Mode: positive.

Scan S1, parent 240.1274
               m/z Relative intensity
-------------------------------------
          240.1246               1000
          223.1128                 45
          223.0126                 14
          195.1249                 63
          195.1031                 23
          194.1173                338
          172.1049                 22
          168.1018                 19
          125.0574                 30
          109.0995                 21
Likely formula C12H17NO4 ([M+H]+, ion C12H18NO4+). Confidence 0.75. tR 2.3 min.
Fragment ions: m/z 168.1018 C9H14NO2+ loss of C3H4O2; m/z 194.1173 C11H16NO2+ loss of CH2O2; m/z 195.1031 C11H15O3+ loss of CH3NO; m/z 240.1246 C12H18NO4+ precursor

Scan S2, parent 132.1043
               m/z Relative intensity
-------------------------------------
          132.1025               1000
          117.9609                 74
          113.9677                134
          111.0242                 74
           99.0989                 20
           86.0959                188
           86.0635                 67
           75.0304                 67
Ion formula probably C6H14NO2+. tR 2.0 min.

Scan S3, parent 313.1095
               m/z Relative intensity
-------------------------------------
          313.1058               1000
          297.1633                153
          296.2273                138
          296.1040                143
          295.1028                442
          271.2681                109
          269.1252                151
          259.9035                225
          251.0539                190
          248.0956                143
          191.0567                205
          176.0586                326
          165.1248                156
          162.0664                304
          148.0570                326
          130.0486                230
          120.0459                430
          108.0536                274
Ion formula probably C14H13N6O3+. tR 2.2 min.

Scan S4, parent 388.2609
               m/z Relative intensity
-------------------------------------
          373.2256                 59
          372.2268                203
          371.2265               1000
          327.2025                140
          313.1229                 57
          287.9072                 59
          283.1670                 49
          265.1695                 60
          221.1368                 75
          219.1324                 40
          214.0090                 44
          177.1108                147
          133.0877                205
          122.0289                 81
[M+NH4]+ of C16H34O9, probably Octaethylene glycol, OCCOCCOCCOCCOCCOCCOCCOCCO. Class: Organooxygen compounds. A better scan would help confirm this. Confidence 0.82. tR 2.4 min.
Possible structures for C16H34O9 [M+NH4]+ (probability): 82% Octaethylene glycol, OCCOCCOCCOCCOCCOCCOCCOCCO; 18% other
Fragment ions: m/z 133.0877 C6H13O3+ (*CCOCCOCCO); m/z 327.2025 C14H31O8+ (*OCCOCCOCCOCCOCCOCCOCCO); m/z 371.2265 C16H35O9+ loss of NH3

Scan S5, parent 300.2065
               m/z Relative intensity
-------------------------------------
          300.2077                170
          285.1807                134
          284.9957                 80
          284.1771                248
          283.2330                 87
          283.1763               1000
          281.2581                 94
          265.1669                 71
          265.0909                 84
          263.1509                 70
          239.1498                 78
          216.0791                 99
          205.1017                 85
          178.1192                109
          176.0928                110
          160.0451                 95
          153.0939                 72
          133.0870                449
[M+NH4]+ of C12H26O7; best candidate, uncertain: Hexaethylene glycol, OCCOCCOCCOCCOCCOCCO. A better scan would help confirm this. Confidence 0.62. tR 2.1 min.
Possible structures for C12H26O7 [M+NH4]+ (probability): 62% Hexaethylene glycol, OCCOCCOCCOCCOCCOCCO; 38% other
Fragment ions: m/z 133.0870 C6H13O3+; m/z 239.1498 C10H23O6+ loss of C2H7NO; m/z 265.1669 C12H25O6+ loss of H2O + NH3; m/z 283.1763 C12H27O7+ loss of NH3

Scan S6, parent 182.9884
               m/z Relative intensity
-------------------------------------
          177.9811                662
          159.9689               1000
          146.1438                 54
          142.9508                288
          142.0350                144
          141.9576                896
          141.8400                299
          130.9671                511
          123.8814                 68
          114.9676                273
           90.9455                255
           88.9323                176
Likely inorganic or metal-containing ion. A better scan would help confirm this. Confidence 0.66. tR 1.4 min.

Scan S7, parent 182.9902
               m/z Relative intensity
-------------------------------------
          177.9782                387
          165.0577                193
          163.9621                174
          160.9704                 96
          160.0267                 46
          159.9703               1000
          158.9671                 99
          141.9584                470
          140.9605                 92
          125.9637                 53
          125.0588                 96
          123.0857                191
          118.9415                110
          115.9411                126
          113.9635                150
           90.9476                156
Ion formula probably C9H4NaOS+. A better scan would help confirm this. Much of the strong signal is not assigned to this ion. tR 1.1 min.

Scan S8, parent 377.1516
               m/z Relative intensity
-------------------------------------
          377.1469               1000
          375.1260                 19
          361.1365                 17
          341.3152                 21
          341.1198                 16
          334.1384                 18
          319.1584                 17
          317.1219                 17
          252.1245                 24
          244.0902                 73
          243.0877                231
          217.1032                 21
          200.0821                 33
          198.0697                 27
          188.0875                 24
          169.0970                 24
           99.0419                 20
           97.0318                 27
[M+H]+ of C17H20N4O6; best candidate, uncertain: Riboflavin, Cc1cc2nc3c(=O)[nH]c(=O)nc-3n(CC(O)C(O)C(O)CO)c2cc1C. Class: Pteridines and derivatives. Confidence 0.56. tR 2.5 min.
Possible structures for C17H20N4O6 [M+H]+ (probability): 56% Riboflavin, Cc1cc2nc3c(=O)[nH]c(=O)nc-3n(CC(O)C(O)C(O)CO)c2cc1C; 4% Cc1ccc2c(nc3c(=O)[nH]c(=O)nc-3n2CC(O)C(O)C(O)CO)c1C; 40% other
Fragment ions: m/z 169.0970 C8H13N2O2+; m/z 200.0821 C11H10N3O+; m/z 252.1245 C13H18NO4+; m/z 334.1384 C16H20N3O5+ loss of HNCO; m/z 377.1469 C17H21N4O6+ precursor

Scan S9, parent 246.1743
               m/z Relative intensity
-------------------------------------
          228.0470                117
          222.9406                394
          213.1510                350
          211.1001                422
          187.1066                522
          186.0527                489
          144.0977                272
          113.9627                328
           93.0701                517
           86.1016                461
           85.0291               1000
Ion formula probably C12H24NO4+. A better scan would help confirm this. tR 1.8 min.

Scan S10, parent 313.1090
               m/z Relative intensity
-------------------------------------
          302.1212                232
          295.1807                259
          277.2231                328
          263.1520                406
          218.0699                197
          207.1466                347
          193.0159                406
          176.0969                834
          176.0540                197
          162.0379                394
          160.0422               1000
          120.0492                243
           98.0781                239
Ion formula probably C14H13N6O3+. A better scan would help confirm this. Much of the strong signal is not assigned to this ion. tR 2.1 min.

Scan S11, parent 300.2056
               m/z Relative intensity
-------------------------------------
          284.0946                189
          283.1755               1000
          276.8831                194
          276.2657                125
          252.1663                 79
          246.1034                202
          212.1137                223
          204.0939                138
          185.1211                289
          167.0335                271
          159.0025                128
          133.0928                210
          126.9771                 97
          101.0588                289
Ion formula probably C12H30NO7+. A better scan would help confirm this. Much of the strong signal is not assigned to this ion. tR 2.0 min.

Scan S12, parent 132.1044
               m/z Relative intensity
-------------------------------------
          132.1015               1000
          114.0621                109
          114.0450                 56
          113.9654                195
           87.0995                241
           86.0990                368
Ion formula probably C6H14NO2+. A better scan would help confirm this. tR 2.0 min.

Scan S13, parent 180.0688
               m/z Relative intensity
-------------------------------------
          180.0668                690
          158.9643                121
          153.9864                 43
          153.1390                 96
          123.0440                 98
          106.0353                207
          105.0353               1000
Ion formula probably C9H10NO3+. A better scan would help confirm this. Confidence 0.74. tR 1.5 min.
Fragment ions: m/z 105.0353 C7H5O+ loss of C2H5NO2; m/z 123.0440 C7H7O2+ loss of C2H3NO; m/z 180.0668 C9H10NO3+ precursor

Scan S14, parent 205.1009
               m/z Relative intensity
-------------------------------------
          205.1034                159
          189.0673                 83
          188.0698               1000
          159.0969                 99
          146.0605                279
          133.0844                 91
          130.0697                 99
Likely formula C11H12N2O2 ([M+H]+, ion C11H13N2O2+). Confidence 0.82. tR 1.3 min.
Possible structures for C11H12N2O2 [M+H]+ (probability): 10% 2-(1H-indol-3-ylmethylamino)acetic acid, O=C(O)CNCc1c[nH]c2ccccc12; 4% Tryptophan, NC(Cc1c[nH]c2ccccc12)C(=O)O; 86% other
Fragment ions: m/z 146.0605 C9H8NO+ loss of C2H5NO; m/z 188.0698 C11H10NO2+ loss of NH3; m/z 189.0673 C10H9N2O2+ loss of CH4

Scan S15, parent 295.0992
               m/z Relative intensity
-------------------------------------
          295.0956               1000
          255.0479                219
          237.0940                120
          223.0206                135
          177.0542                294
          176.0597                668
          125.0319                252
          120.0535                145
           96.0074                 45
Likely Pteroic acid, Nc1nc(O)c2nc(CNc3ccc(C(=O)O)cc3)cnc2n1 or a close isomer (C14H12N6O3, [M+H-H2O]+). A better scan would help confirm this. Confidence 0.84. tR 2.1 min.
Possible structures for C14H12N6O3 [M+H-H2O]+ (probability): 27% Pteroic acid, Nc1nc(O)c2nc(CNc3ccc(C(=O)O)cc3)cnc2n1; 73% other
Fragment ions: m/z 96.0074 C4H2NO2+; m/z 295.0956 C14H11N6O2+ precursor

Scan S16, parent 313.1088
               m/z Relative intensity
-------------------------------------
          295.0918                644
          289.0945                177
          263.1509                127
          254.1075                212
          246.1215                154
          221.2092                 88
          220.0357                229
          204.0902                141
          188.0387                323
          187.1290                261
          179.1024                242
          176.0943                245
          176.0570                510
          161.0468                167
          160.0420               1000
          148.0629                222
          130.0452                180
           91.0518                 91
Ion formula probably C14H13N6O3+. Confidence 0.57. tR 2.2 min.
Fragment ions: m/z 91.0518 C2H7N2O2+; m/z 148.0629 C6H6N5+; m/z 176.0570 C7H6N5O+; m/z 176.0943 C8H10N5+; m/z 254.1075 C13H12N5O+ loss of CHNO2; m/z 295.0918 C14H11N6O2+ loss of H2O

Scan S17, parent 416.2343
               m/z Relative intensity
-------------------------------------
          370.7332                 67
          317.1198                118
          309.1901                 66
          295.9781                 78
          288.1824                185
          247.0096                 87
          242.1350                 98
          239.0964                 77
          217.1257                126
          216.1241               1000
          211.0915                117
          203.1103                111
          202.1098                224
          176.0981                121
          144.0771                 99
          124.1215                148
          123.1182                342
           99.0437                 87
Likely formula C20H33NO8 ([M+H]+, ion C20H34NO8+). A better scan would help confirm this. Confidence 0.85. tR 2.5 min.
Possible structures for C20H33NO8 [M+H]+ (probability): 14% COC(=O)CCC(=O)OCCN1C(C)(C)CC(OC(=O)CCC(=O)O)CC1(C)C (in silico); 86% other
Fragment ions: m/z 99.0437 C5H7O2+; m/z 123.1182 C9H15+; m/z 202.1098 C9H16NO4+; m/z 216.1241 C10H18NO4+; m/z 288.1824 C14H26NO5+; m/z 309.1901 C14H29O7+

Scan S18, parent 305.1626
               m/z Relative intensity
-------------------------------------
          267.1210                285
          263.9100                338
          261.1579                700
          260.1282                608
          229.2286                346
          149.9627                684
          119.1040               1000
Ion formula probably C12H26NaO7+. This ion alone may not settle the call. tR 2.1 min.

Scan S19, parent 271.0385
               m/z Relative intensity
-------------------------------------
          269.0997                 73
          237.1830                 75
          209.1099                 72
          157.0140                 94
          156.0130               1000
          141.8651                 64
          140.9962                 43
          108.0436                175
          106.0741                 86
Candidate ion formulas, none certain: C11H12O6P+ 0.66; C10H11N2O5S+ 0.17. Top candidate: [M+H]+ of C11H11O6P. tR 2.3 min.

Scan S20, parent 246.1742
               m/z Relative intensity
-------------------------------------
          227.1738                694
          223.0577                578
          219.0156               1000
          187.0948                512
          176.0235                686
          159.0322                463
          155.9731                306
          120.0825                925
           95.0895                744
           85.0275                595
Ion formula probably C12H24NO4+. A better scan would help confirm this. tR 1.9 min.

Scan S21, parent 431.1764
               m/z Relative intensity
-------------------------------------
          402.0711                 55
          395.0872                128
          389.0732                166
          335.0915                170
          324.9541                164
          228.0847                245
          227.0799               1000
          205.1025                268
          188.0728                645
[2M+Na]+ of C11H12N2O2; best candidate, uncertain: Tryptophan, NC(Cc1c[nH]c2ccccc12)C(=O)O. This ion alone may not settle the call. Confidence 0.62. tR 1.1 min.
Fragment ions: m/z 188.0728 C11H10NO2+; m/z 205.1025 C16H13+

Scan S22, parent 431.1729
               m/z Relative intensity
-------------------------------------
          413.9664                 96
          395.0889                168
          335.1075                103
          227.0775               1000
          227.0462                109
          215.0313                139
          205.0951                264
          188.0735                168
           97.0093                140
Ion formula probably C22H24N4NaO4+. A better scan would help confirm this. Confidence 0.89. tR 1.1 min.
Fragment ions: m/z 188.0735 C11H10NO2+; m/z 335.1075 C19H15N2O4+ loss of C3H9N2Na

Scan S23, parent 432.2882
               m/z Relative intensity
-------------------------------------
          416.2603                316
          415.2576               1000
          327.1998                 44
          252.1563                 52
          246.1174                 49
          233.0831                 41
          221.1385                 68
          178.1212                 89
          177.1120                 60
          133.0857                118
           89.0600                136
[M+NH4]+ of C18H38O10, probably Nonaethylene glycol, OCCOCCOCCOCCOCCOCCOCCOCCOCCO. Class: Organooxygen compounds. Confidence 0.84. tR 2.6 min.
Possible structures for C18H38O10 [M+NH4]+ (probability): 84% Nonaethylene glycol, OCCOCCOCCOCCOCCOCCOCCOCCOCCO; 16% other
Fragment ions: m/z 89.0600 C4H9O2+ (*CCOCCO); m/z 133.0857 C6H13O3+ (*CCOCCOCCO); m/z 177.1120 C8H17O4+ (*CCOCCOCCOCCO); m/z 221.1385 C10H21O5+ (*CCOCCOCCOCCOCCO); m/z 327.1998 C14H31O8+ (*OCCOCCOCCOCCOCCOCCOCCO); m/z 415.2576 C18H39O10+ loss of NH3

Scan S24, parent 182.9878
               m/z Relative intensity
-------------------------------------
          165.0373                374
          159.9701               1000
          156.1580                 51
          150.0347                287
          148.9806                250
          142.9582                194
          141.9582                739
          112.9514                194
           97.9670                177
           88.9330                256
Ion formula probably C9H4NaOS+. A better scan would help confirm this. Much of the strong signal is not assigned to this ion. tR 1.2 min.

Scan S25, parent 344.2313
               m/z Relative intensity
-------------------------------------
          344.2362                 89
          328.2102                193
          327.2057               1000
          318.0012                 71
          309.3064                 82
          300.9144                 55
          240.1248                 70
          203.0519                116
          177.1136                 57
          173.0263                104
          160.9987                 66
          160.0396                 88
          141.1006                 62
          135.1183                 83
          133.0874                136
[M+NH4]+ of C14H30O8: heptaethylene glycol, OCCOCCOCCOCCOCCOCCOCCO. Class: Organooxygen compounds. A better scan would help confirm this. Confidence 0.90. tR 2.3 min.
Possible structures for C14H30O8 [M+NH4]+ (probability): 90% heptaethylene glycol, OCCOCCOCCOCCOCCOCCOCCO; 10% other
Fragment ions: m/z 133.0874 C6H13O3+ (*CCOCCOCCO); m/z 135.1183 C10H15+; m/z 177.1136 C8H17O4+ (*CCOCCOCCOCCO); m/z 327.2057 C14H31O8+ loss of NH3

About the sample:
Sample origin: Homo sapiens
Instrument: maXis
Study design: Cultures of human cells and their media were analysed by LC-MS on a maXis instrument.
Preparation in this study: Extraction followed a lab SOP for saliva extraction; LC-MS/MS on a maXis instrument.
Sample metadata: method: maXis; material: cell culture
Project: Human cell cultures
